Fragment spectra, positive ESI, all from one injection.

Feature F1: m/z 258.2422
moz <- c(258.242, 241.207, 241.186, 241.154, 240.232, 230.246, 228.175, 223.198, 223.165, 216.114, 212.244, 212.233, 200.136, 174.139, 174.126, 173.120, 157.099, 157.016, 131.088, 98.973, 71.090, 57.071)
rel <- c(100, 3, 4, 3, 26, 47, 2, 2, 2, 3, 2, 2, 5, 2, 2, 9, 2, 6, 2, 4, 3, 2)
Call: Ion formula C15H32NO2+; adduct and structure open. This scan alone may not settle the call. Retention time: 80 s.

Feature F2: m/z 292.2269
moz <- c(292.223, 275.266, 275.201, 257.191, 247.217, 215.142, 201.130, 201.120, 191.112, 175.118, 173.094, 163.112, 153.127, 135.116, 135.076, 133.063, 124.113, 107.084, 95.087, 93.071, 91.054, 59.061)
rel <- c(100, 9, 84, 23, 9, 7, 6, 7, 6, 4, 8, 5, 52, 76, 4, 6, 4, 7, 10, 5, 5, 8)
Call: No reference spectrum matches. Ranked ion formulas (unconfirmed): C18H30NO2+ 0.93. The first would be C18H29NO2 as [M+H]+. If C18H30NO2+: main product ions: 275.201 C18H27O2+, 257.191 C18H25O+, 215.142 C15H19O+, 163.112 C11H15O+, 153.127 C10H17O+, 135.116 C10H15+, 91.054 C7H7+. Losses from the precursor: NH3 to 275.201, H2O + NH3 to 257.191. Retention time: 80 s.

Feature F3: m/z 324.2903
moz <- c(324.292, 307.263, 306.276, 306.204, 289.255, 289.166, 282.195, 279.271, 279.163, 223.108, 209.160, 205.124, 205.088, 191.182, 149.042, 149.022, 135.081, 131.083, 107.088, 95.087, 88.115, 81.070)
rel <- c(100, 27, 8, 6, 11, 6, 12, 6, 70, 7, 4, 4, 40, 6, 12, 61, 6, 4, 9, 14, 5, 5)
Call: Best ion formula, uncertain: C20H38NO2+. This scan alone may not settle the call. Retention time: 81 s.

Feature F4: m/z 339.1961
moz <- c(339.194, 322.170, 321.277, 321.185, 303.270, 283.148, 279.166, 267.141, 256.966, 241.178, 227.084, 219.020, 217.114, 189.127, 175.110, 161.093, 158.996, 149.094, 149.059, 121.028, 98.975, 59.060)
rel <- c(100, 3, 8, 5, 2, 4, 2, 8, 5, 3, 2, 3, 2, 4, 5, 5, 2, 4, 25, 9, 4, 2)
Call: Ion formula C22H27O3+; adduct and structure open. This scan alone may not settle the call. Retention time: 81 s.

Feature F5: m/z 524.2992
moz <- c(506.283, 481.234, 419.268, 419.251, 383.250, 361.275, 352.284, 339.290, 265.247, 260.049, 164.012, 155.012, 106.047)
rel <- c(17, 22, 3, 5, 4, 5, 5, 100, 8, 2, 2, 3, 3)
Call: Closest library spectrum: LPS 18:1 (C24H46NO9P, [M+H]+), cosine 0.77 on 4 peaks; too weak to name it. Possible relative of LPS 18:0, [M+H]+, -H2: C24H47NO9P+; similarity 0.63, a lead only. No confident formula. Retention time: 81 s.

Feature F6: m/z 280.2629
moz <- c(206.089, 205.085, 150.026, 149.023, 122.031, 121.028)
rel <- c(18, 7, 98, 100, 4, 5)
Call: Best ion formula, uncertain: C18H34NO+. Another ion of the same compound would help confirm this. Much of the strong signal is not assigned to this ion. Retention time: 82 s.

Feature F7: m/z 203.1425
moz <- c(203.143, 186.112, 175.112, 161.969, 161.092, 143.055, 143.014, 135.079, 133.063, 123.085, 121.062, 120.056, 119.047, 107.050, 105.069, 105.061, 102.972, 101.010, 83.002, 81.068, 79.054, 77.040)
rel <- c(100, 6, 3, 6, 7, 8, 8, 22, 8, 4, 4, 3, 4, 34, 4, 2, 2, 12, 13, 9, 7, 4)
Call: Ion formula C14H19O+; adduct and structure open. This scan alone may not settle the call. Retention time: 85 s.

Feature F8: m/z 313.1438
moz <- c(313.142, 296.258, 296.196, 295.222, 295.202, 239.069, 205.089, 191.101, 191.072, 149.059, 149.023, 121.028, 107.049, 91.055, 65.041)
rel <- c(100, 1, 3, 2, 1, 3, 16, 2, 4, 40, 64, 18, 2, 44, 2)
annotation <- c("precursor", NA, NA, NA, NA, "C15H11O3+", NA, NA, NA, "C9H9O2+", "C8H5O3+", "C7H5O2+", NA, "C7H7+", NA)
Call: Tentatively Benzyl butyl phthalate, CCCCOC(=O)c1ccccc1C(=O)OCc1ccccc1 or a related isomer (C19H20O4, [M+H]+). Estimated probability 0.69. Retention time: 85 s.
Ranked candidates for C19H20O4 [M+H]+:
  Benzyl butyl phthalate, CCCCOC(=O)c1ccccc1C(=O)OCc1ccccc1 (0.69)
  something else (0.31)

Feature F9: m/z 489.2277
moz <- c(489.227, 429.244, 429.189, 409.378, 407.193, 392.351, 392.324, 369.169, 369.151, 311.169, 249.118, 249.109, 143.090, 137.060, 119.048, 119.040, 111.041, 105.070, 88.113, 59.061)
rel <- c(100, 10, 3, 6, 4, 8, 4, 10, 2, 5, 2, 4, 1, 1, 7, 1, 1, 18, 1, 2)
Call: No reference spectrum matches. No confident formula. By mass alone: 105.070 C8H9+, 59.061 C2H7N2+. Retention time: 86 s.

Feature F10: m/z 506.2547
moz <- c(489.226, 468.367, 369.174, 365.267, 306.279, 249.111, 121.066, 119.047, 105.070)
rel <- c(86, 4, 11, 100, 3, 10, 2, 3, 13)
annotation <- c("C30H33O6+", NA, "C25H23NO2+•", NA, NA, "C14H17O4+", NA, NA, "C8H9+")
Call: Best ion formula, uncertain: C30H36NO6+. Estimated probability 0.57. Retention time: 86 s.

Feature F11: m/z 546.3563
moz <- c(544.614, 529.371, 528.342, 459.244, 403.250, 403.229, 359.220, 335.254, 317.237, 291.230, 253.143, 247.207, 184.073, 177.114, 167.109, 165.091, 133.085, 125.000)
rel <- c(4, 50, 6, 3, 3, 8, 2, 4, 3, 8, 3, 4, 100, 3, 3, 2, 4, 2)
annotation <- c(NA, NA, "C28H51NO6P+", NA, NA, NA, NA, NA, NA, "C19H31O2+", NA, "C17H27O+", "C5H15NO4P+", NA, NA, NA, NA, NA)
Call: Likely formula C28H52NO7P ([M+H]+, ion C28H53NO7P+). Estimated probability 0.86. Retention time: 86 s.

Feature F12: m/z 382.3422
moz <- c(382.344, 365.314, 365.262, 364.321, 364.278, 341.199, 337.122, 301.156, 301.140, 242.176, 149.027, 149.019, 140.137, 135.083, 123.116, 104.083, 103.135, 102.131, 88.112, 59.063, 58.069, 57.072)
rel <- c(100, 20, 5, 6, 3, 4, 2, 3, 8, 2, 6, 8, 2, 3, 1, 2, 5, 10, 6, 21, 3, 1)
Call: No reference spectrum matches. No confident formula. Losses from the precursor: NH3 to 365.314. By mass alone: 123.116 C9H15+, 104.083 C3H10N3O+, 88.112 C5H14N+. Retention time: 87 s.

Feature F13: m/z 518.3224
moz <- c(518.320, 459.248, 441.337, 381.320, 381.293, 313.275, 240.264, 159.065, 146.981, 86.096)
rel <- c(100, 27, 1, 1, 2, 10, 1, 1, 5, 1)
annotation <- c("precursor", "C21H41NaO7P+", "C22H50O6P+", NA, NA, "C19H37O3+", NA, "C7H11O4+", "C2H5NaO4P+", NA)
Call: Likely the lipid LPC 16:0 (C24H50NO7P, [M+Na]+). Estimated probability 0.78. Retention time: 88 s.

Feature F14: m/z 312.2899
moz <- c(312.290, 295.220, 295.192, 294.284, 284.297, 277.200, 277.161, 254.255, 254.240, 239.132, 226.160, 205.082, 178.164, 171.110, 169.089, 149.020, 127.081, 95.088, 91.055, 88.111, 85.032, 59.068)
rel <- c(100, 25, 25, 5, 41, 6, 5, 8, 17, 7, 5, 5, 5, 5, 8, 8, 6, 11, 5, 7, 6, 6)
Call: Ion formula C19H38NO2+; adduct and structure open. Retention time: 90 s.

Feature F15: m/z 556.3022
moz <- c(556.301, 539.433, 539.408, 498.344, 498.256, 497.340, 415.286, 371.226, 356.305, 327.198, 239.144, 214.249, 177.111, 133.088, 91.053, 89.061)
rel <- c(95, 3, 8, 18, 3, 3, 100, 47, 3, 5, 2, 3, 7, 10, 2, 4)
annotation <- c("precursor", NA, NA, NA, NA, NA, "C26H39O4+", "C26H29NO+•", NA, NA, NA, NA, NA, NA, NA, NA)
Call: Best ion formula, uncertain: C28H47NO8P+. Retention time: 91 s.

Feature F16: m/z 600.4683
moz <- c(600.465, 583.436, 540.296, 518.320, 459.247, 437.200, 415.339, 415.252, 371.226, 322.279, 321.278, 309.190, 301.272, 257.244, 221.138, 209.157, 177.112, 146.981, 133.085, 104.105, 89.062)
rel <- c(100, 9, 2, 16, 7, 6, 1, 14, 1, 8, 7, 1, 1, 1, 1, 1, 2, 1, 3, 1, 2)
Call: Ion formula C30H66NO10+; adduct and structure open. Retention time: 92 s.

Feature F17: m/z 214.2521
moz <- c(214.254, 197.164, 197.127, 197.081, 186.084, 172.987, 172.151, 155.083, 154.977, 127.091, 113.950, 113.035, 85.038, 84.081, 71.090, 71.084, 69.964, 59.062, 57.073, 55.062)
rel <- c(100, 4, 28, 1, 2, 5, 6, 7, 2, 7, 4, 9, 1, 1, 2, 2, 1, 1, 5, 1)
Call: Best ion formula, uncertain: C14H32N+. Retention time: 92 s.

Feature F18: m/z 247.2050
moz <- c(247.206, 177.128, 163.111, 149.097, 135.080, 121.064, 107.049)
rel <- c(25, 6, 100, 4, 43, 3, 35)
annotation <- c("precursor", "C12H17O+", "C11H15O+", NA, "C9H11O+", NA, "C7H7O+")
Call: Best ion formula, uncertain: C17H27O+. Estimated probability 0.64. Retention time: 93 s.

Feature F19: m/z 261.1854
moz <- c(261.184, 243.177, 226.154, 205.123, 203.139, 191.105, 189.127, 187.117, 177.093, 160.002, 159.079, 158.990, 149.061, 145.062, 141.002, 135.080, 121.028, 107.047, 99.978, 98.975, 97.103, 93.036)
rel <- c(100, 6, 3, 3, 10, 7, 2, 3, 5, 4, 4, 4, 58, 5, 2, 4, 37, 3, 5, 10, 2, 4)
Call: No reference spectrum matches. Ranked ion formulas (unconfirmed): C17H25O2+ 0.91. If C17H25O2+: fragment formulas: 205.123 C13H17O2+, 191.105 C12H15O2+, 149.061 C9H9O2+, 135.080 C9H11O+, 121.028 C7H5O2+. Retention time: 93 s.

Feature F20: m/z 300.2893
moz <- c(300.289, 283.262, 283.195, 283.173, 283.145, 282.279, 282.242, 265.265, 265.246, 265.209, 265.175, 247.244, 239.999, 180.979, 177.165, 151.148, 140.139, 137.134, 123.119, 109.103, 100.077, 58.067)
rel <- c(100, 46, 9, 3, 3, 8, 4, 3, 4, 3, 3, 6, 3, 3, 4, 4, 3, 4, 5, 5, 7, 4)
annotation <- c("precursor", "C18H35O2+", NA, NA, NA, "C18H36NO+", NA, NA, NA, NA, NA, NA, NA, NA, NA, "C11H19+", NA, NA, NA, NA, NA, NA)
Call: Likely formula C18H37NO2 ([M+H]+, ion C18H38NO2+). Estimated probability 0.90. Retention time: 93 s.

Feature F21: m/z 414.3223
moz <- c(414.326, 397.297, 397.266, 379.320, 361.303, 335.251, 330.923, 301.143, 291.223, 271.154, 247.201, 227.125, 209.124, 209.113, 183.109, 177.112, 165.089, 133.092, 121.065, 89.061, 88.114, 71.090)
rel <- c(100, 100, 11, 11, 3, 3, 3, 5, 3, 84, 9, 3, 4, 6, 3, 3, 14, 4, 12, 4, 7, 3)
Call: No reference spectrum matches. Ranked ion formulas (unconfirmed): C23H44NO5+ 0.77. If C23H44NO5+: fragments: 397.297 C23H41O5+, 271.154 C14H23O5+, 121.065 C8H9O+. Losses from the precursor: NH3 to 397.297. Retention time: 93 s.

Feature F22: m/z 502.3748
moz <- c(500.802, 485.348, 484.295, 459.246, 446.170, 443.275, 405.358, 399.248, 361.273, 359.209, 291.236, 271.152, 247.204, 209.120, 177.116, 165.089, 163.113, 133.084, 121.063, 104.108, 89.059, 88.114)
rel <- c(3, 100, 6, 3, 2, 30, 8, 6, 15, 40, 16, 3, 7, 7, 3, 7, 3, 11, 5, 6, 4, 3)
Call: Ion formula C27H52NO7+; adduct and structure open. This scan alone may not settle the call. Retention time: 94 s.

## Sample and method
Organism: Mus musculus
This injection: time: 24 weeks of age; treatment: high-fat diet plus streptozotocin, diet reversed to control; material: dorsal root ganglia; strain: C57BL/6
Title: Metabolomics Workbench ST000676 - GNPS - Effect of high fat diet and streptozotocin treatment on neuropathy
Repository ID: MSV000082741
